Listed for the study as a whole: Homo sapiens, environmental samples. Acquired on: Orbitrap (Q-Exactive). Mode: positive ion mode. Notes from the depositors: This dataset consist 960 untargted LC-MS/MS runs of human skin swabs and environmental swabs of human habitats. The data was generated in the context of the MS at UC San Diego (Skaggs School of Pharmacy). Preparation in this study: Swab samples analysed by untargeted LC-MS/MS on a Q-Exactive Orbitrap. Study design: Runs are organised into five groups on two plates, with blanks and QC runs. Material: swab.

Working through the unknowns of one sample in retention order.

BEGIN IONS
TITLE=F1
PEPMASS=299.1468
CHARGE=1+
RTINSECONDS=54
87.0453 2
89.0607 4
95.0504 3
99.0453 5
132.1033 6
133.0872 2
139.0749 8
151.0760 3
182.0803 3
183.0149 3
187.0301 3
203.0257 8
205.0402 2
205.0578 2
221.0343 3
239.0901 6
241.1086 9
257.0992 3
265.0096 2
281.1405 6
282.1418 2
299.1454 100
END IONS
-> Neutral losses: C3H6 to 257.0992.

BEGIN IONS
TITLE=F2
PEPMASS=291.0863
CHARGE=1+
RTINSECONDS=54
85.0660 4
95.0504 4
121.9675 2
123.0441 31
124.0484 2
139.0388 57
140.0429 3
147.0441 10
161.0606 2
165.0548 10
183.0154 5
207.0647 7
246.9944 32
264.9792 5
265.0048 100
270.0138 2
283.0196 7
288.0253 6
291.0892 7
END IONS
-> Likely epicatechin, Oc1cc(O)c2c(c1)OC(c1ccc(O)c(O)c1)C(O)C2 (C15H14O6, [M+H]+). Much of the strong signal is not assigned to this ion.

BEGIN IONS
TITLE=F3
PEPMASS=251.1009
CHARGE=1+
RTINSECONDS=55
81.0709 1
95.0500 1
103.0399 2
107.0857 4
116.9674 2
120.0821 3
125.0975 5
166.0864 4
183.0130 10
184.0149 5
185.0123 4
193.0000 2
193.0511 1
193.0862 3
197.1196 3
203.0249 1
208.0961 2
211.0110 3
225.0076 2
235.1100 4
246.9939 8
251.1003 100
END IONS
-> Tentative composition C10H16N2NaO4+. This scan alone may not settle the call.

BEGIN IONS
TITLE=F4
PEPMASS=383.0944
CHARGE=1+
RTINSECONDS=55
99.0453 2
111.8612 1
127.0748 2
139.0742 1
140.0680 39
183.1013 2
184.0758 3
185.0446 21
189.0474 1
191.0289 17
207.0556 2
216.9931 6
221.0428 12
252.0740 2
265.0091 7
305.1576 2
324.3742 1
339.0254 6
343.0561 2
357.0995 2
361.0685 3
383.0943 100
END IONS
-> Composition C15H20NaO10+; not identified further. This scan alone may not settle the call.

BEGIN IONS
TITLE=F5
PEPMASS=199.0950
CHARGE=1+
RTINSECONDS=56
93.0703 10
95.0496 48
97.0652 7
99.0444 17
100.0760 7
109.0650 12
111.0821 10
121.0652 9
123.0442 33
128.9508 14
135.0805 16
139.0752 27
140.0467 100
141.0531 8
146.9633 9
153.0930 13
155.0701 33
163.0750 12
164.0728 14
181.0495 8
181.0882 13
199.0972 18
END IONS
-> Neutral losses: 2 H2O to 163.0750, C2H4O2 to 139.0752. Low-mass fragments fit 135.0805 C9H11O+, 123.0442 C7H7O2+, 121.0652 C8H9O+, 109.0650 C7H9O+, 99.0444 C5H7O2+, 97.0652 C6H9O+, 95.0496 C6H7O+, 93.0703 C7H9+.

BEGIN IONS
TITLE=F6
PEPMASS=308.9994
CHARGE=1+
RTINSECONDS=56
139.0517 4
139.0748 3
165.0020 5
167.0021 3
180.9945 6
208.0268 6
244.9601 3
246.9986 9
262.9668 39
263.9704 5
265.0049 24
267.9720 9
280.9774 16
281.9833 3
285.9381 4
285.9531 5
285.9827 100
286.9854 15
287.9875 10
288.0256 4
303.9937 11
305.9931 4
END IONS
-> Reads as iron adduct ion (FeC11H13N2O3S+).

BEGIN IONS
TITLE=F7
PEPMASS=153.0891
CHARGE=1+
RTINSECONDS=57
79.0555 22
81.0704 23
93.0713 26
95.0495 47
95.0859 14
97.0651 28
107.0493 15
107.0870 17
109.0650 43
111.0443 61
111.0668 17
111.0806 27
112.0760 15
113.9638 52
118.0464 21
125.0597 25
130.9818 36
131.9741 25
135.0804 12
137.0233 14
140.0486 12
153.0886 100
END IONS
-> Low-mass fragments fit 125.0597 C7H9O2+, 112.0760 C6H10NO+, 111.0806 C7H11O+, 109.0650 C7H9O+, 107.0493 C7H7O+, 97.0651 C6H9O+, 95.0495 C6H7O+, 81.0704 C6H9+.

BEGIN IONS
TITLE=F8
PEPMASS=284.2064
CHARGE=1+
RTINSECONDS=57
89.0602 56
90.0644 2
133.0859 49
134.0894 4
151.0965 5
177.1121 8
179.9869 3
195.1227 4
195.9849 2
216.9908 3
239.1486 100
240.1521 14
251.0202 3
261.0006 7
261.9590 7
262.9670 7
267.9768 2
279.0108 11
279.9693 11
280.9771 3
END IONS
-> Likely formula C12H26O6 ([M+NH4]+, ion C12H30NO6+). This scan alone may not settle the call.
Peak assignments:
- 89.0602: C4H9O2+
- 133.0859: C6H13O3+
- 151.0965: C6H15O4+
- 195.1227: C8H19O5+ (loss of C4H11NO)
- 239.1486: C10H23O6+ (loss of C2H7N)

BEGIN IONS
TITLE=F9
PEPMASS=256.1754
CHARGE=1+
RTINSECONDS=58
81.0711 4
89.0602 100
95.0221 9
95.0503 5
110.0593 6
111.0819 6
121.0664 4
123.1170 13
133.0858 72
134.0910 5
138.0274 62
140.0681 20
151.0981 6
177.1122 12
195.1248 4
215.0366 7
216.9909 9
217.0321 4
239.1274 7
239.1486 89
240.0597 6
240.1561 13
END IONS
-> Tentative composition C10H26NO6+. This scan alone may not settle the call.
Peak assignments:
- 89.0602: C4H9O2+
- 110.0593: C6H8NO+
- 123.1170: C9H15+
- 133.0858: C6H13O3+
- 177.1122: C8H17O4+ (loss of C2H9NO2)
- 239.1486: C10H23O6+ (loss of NH3)
Candidates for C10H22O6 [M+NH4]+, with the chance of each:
- pentaethylene glycol, OCCOCCOCCOCCOCCO: 0.14
- not listed: 0.86

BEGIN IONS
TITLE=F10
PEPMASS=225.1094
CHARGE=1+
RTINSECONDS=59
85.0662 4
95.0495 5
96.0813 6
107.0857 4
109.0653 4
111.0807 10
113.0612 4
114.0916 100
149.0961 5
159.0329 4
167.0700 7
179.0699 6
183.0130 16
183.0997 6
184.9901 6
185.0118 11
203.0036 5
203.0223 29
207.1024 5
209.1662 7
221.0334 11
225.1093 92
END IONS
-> Tentative composition C10H18NaO4+. This scan alone may not settle the call. Much of the strong signal is not assigned to this ion.

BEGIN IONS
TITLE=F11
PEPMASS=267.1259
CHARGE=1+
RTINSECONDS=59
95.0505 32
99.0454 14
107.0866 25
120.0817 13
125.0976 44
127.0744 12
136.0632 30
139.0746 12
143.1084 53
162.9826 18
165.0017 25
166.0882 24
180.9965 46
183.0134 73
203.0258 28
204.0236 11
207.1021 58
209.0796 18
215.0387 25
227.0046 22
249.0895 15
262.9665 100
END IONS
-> Unknown.

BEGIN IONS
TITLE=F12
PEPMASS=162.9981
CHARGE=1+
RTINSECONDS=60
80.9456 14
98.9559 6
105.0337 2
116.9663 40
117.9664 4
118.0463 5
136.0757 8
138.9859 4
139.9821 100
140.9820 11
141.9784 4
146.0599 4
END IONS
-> Reads as inorganic or metal-containing ion.

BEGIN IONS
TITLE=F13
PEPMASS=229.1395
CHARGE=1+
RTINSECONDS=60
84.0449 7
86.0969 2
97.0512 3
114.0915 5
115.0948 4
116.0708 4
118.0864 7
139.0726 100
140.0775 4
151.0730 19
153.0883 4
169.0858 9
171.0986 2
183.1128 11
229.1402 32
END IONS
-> No annotation.

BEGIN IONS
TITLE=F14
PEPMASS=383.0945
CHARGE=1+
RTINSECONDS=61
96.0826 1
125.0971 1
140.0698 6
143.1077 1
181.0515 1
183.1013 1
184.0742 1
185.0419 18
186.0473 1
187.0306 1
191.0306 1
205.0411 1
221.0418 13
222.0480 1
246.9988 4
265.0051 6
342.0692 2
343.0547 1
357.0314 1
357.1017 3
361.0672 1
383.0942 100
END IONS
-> [M+Na]+ of C15H20O10; a weak lead is COC(=O)c1cc(O)c(OC2OC(CO)C(O)C(O)C2O)c(OC)c1 or something close to it.
Peak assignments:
- 143.1077: C8H15O2+
- 183.1013: C10H15O3+
- 185.0419: C6H10NaO5+
- 221.0418: C9H10NaO5+
- 383.0942: precursor

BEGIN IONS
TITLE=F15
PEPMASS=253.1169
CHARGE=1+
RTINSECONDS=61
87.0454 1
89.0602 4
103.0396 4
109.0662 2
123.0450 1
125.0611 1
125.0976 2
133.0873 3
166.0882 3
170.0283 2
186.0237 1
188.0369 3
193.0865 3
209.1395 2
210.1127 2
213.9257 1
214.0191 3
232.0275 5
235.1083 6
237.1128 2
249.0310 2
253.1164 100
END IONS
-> Neutral losses: HNCO to 210.1127. Low-mass fragments fit 103.0396 C4H7O3+, 89.0602 C4H9O2+.

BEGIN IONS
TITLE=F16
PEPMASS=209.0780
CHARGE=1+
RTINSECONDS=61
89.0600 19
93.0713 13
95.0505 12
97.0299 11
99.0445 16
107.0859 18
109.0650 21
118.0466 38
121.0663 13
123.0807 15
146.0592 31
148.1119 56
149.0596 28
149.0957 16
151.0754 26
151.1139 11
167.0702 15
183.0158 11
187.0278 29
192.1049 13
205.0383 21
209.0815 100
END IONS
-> Low-mass fragments fit 109.0650 C7H9O+, 107.0859 C8H11+, 99.0445 C5H7O2+, 89.0600 C4H9O2+.

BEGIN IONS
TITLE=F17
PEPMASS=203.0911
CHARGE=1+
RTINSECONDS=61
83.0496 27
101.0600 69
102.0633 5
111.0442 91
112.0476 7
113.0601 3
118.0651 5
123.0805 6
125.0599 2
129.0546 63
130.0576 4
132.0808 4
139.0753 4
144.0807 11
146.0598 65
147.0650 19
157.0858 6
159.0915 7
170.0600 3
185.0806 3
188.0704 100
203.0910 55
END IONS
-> Tentative composition C9H15O5+.
Peak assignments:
- 83.0496: C5H7O+
- 101.0600: C5H9O2+
- 111.0442: C6H7O2+ (loss of C3H8O3)
- 129.0546: C6H9O3+ (loss of C3H6O2)
- 139.0753: C8H11O2+ (loss of CH2O2 + H2O)
- 157.0858: C8H13O3+ (loss of CH2O2)
- 203.0910: precursor

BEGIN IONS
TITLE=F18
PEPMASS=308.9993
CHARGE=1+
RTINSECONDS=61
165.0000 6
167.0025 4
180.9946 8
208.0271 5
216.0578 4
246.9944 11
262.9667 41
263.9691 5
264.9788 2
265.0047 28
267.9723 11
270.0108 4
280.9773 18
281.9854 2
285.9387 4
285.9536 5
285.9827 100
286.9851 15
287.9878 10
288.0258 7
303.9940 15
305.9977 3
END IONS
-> Reads as iron adduct ion (FeC11H13N2O3S+).

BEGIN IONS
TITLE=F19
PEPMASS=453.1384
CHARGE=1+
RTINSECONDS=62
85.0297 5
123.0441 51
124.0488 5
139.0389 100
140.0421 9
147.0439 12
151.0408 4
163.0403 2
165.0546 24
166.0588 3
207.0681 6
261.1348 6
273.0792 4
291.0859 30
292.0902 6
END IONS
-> [M+H]+ of C21H24O11; a weak lead is Catechin 7-O-glucopyranoside, OCC1OC(Oc2cc(O)c3c(c2)OC(c2ccc(O)c(O)c2)C(O)C3)C(O)C(O)C1O or something close to it. Likely class: Flavonoids.
Peak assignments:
- 123.0441: C7H7O2+
- 139.0389: C7H7O3+
- 147.0439: C9H7O2+
- 165.0546: C9H9O3+
- 291.0859: C15H15O6+
Candidates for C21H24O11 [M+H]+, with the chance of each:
- Catechin 7-O-glucopyranoside, OCC1OC(Oc2cc(O)c3c(c2)OC(c2ccc(O)c(O)c2)C(O)C3)C(O)C(O)C1O: 0.50
- Catechin-5-O-glucoside, OCC1OC(Oc2cc(O)cc3c2CC(O)C(c2ccc(O)c(O)c2)O3)C(O)C(O)C1O: 0.17
- Catechin 4'-O-glucopyranoside, OCC1OC(Oc2ccc(C3Oc4cc(O)cc(O)c4CC3O)cc2O)C(O)C(O)C1O: 0.07
- Catechin 3'-glucoside, OCC1OC(Oc2cc(C3Oc4cc(O)cc(O)c4CC3O)ccc2O)C(O)C(O)C1O: 0.05
- not listed: 0.21

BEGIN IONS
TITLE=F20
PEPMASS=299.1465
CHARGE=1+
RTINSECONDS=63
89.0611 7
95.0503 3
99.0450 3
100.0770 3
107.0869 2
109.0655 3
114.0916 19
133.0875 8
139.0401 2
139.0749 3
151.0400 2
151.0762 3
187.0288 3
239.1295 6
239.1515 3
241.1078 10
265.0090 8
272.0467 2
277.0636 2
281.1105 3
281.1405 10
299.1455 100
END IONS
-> Tentative composition C13H24NaO6+. This scan alone may not settle the call.

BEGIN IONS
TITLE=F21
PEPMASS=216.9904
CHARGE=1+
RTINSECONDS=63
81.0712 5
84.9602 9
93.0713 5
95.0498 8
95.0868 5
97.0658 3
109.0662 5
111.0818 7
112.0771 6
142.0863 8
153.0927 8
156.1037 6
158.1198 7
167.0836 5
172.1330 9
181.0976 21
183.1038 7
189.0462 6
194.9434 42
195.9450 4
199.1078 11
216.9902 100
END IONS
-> Unassigned.

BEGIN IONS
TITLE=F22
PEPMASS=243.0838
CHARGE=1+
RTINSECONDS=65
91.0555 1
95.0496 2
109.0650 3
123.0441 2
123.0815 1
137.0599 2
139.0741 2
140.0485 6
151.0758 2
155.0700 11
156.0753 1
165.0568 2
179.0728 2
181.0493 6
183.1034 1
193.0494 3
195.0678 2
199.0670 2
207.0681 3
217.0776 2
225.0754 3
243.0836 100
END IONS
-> Composition C9H16NaO6+; not identified further. This ion alone may not settle the call.
